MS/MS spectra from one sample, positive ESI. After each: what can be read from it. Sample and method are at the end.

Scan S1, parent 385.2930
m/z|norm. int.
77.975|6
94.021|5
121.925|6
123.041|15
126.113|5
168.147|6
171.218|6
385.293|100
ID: Ion formula C20H42NaO5+; adduct and structure open. This ion alone may not settle the call. Observed at 5.7 min.

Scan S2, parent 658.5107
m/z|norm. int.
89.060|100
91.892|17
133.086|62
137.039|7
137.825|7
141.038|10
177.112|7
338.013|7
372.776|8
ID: Ion C33H72NO11+, likely [M+NH4]+ of C33H68O11; structure open. Likely class: Organooxygen compounds. Observed at 5.9 min.
Chance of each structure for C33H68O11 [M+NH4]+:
22% C13-Alcohol-10-ethoxylate, CCCCCCCCCCCCCOCCOCCOCCOCCOCCOCCOCCOCCOCCOCCO
20% CCCCCCCCCCCC(C)OCCOCCOCCOCCOCCOCCOCCOCCOCCOCCO
5% CC(C)CCCCCCCCCCOCCOCCOCCOCCOCCOCCOCCOCCOCCOCCO
53% something else

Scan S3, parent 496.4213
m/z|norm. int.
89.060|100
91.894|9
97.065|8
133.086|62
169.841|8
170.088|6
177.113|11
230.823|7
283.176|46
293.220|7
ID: Ion C26H58NO7+, likely [M+NH4]+ of C26H54O7; structure open. Observed at 6.3 min.
Chance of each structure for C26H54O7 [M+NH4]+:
30% 3,6,9,12,15,18-Hexaoxadotriacontan-1-ol, CCCCCCCCCCCCCCOCCOCCOCCOCCOCCOCCO
7% CCCCCCCCCCCCC(C)OCCOCCOCCOCCOCCOCCO (in silico)
63% something else

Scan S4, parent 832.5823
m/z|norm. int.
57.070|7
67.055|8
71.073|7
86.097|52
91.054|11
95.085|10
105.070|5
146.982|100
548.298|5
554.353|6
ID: Ion C46H84NNaO8P+, likely [M+Na]+ of C46H84NO8P; structure open. Likely class: Glycerophospholipids. Observed at 6.6 min.

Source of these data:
Organism or sample type: Homo sapiens
MS platform: Q Exactive
Material: plasma
Clinical group: osteoarthritis
Study: 05122022 Osteoarthritis plasma
Accession: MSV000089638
